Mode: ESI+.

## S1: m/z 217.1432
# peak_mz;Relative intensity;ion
97.1011;999;C7H13+
217.1431;902;C11H21O4+ (precursor)
55.0546;614;C4H7+
125.0961;578;
107.0854;389;C8H11+
79.0543;362;C6H7+
83.0855;348;C6H11+
57.0339;270;C3H5O+
81.0699;182;C6H9+
67.0545;182;C5H7+
69.0700;156;C5H9+
194.9438;105;
173.0120;102;
98.1044;85;
143.1068;73;C8H15O2+ (loss of C3H6O2)
83.0492;73;C5H7O+
126.0995;67;
95.0854;65;C7H11+
69.0337;59;C4H5O+
172.9527;57;
176.9715;52;
55.0182;50;C3H3O+
Result: A weak lead: MG 8:0;O, C11H22O5, [M+H-H2O]+. Observed at 131 s.

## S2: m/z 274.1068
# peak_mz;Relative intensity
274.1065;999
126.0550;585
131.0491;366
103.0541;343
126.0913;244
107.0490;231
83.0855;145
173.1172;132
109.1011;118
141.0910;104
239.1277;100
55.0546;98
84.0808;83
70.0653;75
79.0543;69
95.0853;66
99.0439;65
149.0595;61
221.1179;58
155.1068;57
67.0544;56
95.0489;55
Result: Formula candidates: C15H16NO4+, score 0.70. The first would be C15H15NO4 as [M+H]+. If C15H16NO4+: peaks explained: 149.0595 C9H9O2+, 131.0491 C9H7O+, 126.0913 C7H12NO+, 126.0550 C6H8NO2+, 107.0490 C7H7O+, 103.0541 C8H7+, 99.0439 C5H7O2+, 95.0853 C7H11+, 95.0489 C6H7O+, 84.0808 C5H10N+, 83.0855 C6H11+, 79.0543 C6H7+, 70.0653 C4H8N+, 67.0544 C5H7+, 55.0546 C4H7+. Observed at 131 s.

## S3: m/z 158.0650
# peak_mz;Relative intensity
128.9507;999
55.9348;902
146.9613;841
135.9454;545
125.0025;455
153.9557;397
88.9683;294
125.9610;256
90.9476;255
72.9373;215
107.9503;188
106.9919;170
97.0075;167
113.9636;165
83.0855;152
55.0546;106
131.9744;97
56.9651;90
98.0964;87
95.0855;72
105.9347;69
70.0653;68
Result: By mass alone: 98.0964 C6H12N+, 95.0855 C7H11+, 83.0855 C6H11+, 70.0653 C4H8N+, 55.0546 C4H7+. Observed at 132 s.

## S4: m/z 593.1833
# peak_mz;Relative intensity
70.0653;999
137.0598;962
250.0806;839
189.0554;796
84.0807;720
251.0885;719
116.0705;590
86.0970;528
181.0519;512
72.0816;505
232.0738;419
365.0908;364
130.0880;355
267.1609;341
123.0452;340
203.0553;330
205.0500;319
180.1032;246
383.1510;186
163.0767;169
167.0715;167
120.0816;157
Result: By mass alone: 120.0816 C8H10N+, 116.0705 C5H10NO2+, 86.0970 C5H12N+, 84.0807 C5H10N+, 72.0816 C4H10N+, 70.0653 C4H8N+. Often a marker: 120.0816 (phenylalanine immonium), 86.0970 (leucine or isoleucine immonium), 84.0807 (lysine or pipecolate immonium); isomers are possible. Observed at 132 s.

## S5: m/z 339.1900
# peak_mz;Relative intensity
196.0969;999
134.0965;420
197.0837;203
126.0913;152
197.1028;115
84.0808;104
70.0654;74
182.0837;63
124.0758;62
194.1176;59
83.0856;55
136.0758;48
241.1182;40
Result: By mass alone: 134.0965 C9H12N+, 84.0808 C5H10N+, 83.0856 C6H11+, 70.0654 C4H8N+. Observed at 133 s.

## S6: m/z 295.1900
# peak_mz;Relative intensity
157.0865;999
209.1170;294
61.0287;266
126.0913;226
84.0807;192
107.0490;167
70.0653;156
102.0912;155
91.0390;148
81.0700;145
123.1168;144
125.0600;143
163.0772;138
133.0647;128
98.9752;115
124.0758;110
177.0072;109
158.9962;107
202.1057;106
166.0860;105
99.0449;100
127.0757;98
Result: By mass alone: 157.0865 C8H13O3+, 123.1168 C9H15+, 99.0449 C5H7O2+, 91.0390 C3H7O3+, 84.0807 C5H10N+, 81.0700 C6H9+, 70.0653 C4H8N+, 61.0287 C2H5O2+. Often a marker: 84.0807 (lysine or pipecolate immonium), 70.0653 (proline immonium); isomers are possible. Observed at 133 s.

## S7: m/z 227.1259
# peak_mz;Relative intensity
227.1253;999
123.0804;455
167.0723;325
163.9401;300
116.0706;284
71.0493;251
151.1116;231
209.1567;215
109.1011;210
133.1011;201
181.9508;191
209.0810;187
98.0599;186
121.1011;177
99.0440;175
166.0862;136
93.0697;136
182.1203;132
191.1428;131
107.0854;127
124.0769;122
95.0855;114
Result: Composition C10H20NaO4+; not identified further. Another ion of the same compound would help confirm this. Observed at 134 s.

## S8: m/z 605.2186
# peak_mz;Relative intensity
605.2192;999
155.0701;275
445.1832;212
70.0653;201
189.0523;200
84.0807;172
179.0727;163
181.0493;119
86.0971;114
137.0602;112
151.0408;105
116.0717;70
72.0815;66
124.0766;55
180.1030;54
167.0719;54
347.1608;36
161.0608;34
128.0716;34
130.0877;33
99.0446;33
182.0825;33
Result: By mass alone: 128.0716 C6H10NO2+, 124.0766 C7H10NO+, 99.0446 C5H7O2+, 86.0971 C5H12N+, 84.0807 C5H10N+, 72.0815 C4H10N+, 70.0653 C4H8N+. Often a marker: 86.0971 (leucine or isoleucine immonium), 84.0807 (lysine or pipecolate immonium), 70.0653 (proline immonium); isomers are possible. Observed at 136 s.

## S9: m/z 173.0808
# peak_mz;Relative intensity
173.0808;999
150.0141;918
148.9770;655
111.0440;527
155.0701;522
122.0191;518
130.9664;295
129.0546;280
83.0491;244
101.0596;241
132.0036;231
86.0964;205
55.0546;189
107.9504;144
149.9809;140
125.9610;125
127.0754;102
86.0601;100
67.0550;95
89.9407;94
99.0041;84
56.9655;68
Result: Losses from the precursor: H2O to 155.0701, CH2O2 to 127.0754. By mass alone: 67.0550 C5H7+, 55.0546 C4H7+. Observed at 136 s.

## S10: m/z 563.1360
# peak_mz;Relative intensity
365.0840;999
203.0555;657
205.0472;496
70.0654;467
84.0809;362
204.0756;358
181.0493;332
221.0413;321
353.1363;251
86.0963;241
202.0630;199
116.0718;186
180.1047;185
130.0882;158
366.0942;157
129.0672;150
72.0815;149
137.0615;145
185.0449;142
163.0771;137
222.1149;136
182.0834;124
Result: By mass alone: 86.0963 C5H12N+, 84.0809 C5H10N+, 72.0815 C4H10N+, 70.0654 C4H8N+. Often a marker: 86.0963 (leucine or isoleucine immonium), 84.0809 (lysine or pipecolate immonium), 70.0654 (proline immonium); isomers are possible. Observed at 136 s.

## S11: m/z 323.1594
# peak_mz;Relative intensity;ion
164.0704;999;C9H10NO2+
182.0811;813;C9H12NO3+
124.0757;196;C7H10NO+
165.0739;96;
136.0757;92;C8H10NO+
183.0845;84;
Result: Best ion formula, uncertain: C16H23N2O5+. Observed at 137 s.

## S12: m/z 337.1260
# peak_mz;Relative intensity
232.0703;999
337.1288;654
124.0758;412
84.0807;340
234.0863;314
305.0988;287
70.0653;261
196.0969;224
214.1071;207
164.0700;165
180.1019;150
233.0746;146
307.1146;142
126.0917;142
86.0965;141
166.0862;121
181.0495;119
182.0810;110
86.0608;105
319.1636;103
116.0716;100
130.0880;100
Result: Losses from the precursor: CH2O to 307.1146, CH4O to 305.0988. By mass alone: 126.0917 C7H12NO+, 116.0716 C5H10NO2+, 86.0965 C5H12N+, 86.0608 C4H8NO+, 84.0807 C5H10N+, 70.0653 C4H8N+. Often a marker: 84.0807 (lysine or pipecolate immonium), 70.0653 (proline immonium); isomers are possible. Observed at 137 s.

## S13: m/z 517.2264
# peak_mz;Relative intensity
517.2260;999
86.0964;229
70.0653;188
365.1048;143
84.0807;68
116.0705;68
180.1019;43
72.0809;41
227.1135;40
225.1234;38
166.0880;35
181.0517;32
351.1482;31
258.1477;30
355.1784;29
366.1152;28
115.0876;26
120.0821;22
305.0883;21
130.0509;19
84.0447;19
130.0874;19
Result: By mass alone: 116.0705 C5H10NO2+, 115.0876 C5H11N2O+, 86.0964 C5H12N+, 84.0807 C5H10N+, 84.0447 C4H6NO+, 72.0809 C4H10N+, 70.0653 C4H8N+. Often a marker: 86.0964 (leucine or isoleucine immonium), 84.0807 (lysine or pipecolate immonium), 70.0653 (proline immonium); isomers are possible. Observed at 138 s.

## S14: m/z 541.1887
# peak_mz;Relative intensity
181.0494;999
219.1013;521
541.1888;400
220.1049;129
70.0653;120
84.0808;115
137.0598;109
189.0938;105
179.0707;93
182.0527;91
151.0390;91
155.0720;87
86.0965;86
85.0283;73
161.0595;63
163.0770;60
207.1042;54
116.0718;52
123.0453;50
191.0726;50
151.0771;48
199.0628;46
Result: By mass alone: 86.0965 C5H12N+, 85.0283 C4H5O2+, 84.0808 C5H10N+, 70.0653 C4H8N+. Observed at 138 s.

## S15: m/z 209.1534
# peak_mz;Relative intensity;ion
149.0597;999;
123.0804;750;C8H11O+ (loss of C5H10O)
121.0648;680;C8H9O+ (loss of C5H12O)
151.1116;570;C10H15O+ (loss of C3H6O)
125.0597;564;C7H9O2+ (loss of C6H12)
106.0412;436;C7H6O+•
71.0493;407;C4H7O+
133.1012;385;C10H13+ (loss of C3H8O2)
99.0803;375;C6H11O+
93.0698;365;C7H9+
177.0545;363;
153.0909;347;C9H13O2+ (loss of C4H8)
95.0854;343;C7H11+
99.0439;314;C5H7O2+
125.0960;301;
193.1223;242;C12H17O2+ (loss of CH4)
124.0770;232;
107.0855;224;C8H11+
93.0334;215;C6H5O+
91.0541;214;C7H7+
81.0699;206;C6H9+
181.0857;198;
Result: Likely formula C13H20O2 ([M+H]+, ion C13H21O2+). Observed at 139 s.
Candidates for C13H20O2 [M+H]+, with the chance of each: CC(=O)C=CC12OC1(C)CCCC2(C)C: 0.17; other: 0.83

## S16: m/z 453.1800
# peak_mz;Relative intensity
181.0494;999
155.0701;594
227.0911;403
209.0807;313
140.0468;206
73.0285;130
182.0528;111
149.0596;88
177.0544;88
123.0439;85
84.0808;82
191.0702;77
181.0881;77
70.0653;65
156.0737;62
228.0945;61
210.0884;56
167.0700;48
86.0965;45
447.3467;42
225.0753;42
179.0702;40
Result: By mass alone: 84.0808 C5H10N+, 73.0285 C3H5O2+, 70.0653 C4H8N+. Observed at 140 s.

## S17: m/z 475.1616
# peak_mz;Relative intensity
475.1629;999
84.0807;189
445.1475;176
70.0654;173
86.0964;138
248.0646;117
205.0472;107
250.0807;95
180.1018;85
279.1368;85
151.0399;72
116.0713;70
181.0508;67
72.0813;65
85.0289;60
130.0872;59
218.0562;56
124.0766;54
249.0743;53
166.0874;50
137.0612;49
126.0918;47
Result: By mass alone: 166.0874 C9H12NO2+, 130.0872 C6H12NO2+, 126.0918 C7H12NO+, 124.0766 C7H10NO+, 116.0713 C5H10NO2+, 86.0964 C5H12N+, 85.0289 C4H5O2+, 84.0807 C5H10N+, 72.0813 C4H10N+, 70.0654 C4H8N+. Often a marker: 86.0964 (leucine or isoleucine immonium), 84.0807 (lysine or pipecolate immonium), 70.0654 (proline immonium); isomers are possible. Observed at 140 s.

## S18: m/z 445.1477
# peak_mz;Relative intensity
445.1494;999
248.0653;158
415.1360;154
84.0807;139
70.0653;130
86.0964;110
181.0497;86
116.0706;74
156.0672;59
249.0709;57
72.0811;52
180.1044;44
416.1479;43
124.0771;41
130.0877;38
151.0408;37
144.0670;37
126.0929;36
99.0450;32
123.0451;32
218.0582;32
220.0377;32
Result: Losses from the precursor: CH2O to 415.1360. By mass alone: 123.0451 C7H7O2+, 116.0706 C5H10NO2+, 99.0450 C5H7O2+, 86.0964 C5H12N+, 84.0807 C5H10N+, 72.0811 C4H10N+, 70.0653 C4H8N+. Often a marker: 86.0964 (leucine or isoleucine immonium), 84.0807 (lysine or pipecolate immonium), 70.0653 (proline immonium); isomers are possible. Observed at 140 s.

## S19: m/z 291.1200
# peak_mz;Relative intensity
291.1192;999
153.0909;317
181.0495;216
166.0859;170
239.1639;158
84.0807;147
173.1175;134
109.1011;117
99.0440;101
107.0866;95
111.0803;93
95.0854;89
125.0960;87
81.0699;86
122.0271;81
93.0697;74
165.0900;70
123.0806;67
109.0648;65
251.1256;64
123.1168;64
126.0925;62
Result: By mass alone: 123.1168 C9H15+, 109.1011 C8H13+, 107.0866 C8H11+, 95.0854 C7H11+, 93.0697 C7H9+, 84.0807 C5H10N+, 81.0699 C6H9+. Often a marker: 84.0807 (lysine or pipecolate immonium); isomers are possible. Observed at 141 s.

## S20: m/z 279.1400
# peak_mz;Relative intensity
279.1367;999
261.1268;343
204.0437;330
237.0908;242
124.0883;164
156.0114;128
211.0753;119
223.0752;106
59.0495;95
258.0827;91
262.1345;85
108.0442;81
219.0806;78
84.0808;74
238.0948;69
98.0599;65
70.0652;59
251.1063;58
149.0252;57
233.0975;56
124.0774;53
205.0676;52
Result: Losses from the precursor: C2H6O to 233.0975. By mass alone: 70.0652 C4H8N+, 59.0495 C3H7O+. Often a marker: 70.0652 (proline immonium); isomers are possible. Observed at 141 s.

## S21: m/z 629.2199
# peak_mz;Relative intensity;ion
205.0471;999;C9H10NaO4+
629.2191;247;C30H38NaO13+ (precursor)
181.0493;165;C9H9O4+
249.1157;126;
206.0508;103;
137.0595;86;C8H9O2+
219.0626;75;C10H12NaO4+
70.0653;71;
86.0965;48;
84.0807;47;
180.1019;44;
Result: Best ion formula, uncertain: C30H38NaO13+. Observed at 142 s.

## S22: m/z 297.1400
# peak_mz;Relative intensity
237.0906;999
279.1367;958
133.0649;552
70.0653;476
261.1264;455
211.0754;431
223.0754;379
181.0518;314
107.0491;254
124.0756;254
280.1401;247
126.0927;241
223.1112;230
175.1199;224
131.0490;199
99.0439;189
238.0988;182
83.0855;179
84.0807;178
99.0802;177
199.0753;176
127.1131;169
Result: By mass alone: 84.0807 C5H10N+, 83.0855 C6H11+, 70.0653 C4H8N+. Often a marker: 84.0807 (lysine or pipecolate immonium), 70.0653 (proline immonium); isomers are possible. Observed at 143 s.

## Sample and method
Organism: Homo sapiens
MS platform: Q Exactive
Preparation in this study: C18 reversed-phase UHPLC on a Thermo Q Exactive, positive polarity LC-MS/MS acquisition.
Method: C18 RP-UHPLC, positive mode, Q Exactive
Material: feces
Data set: ONR HumanStudy
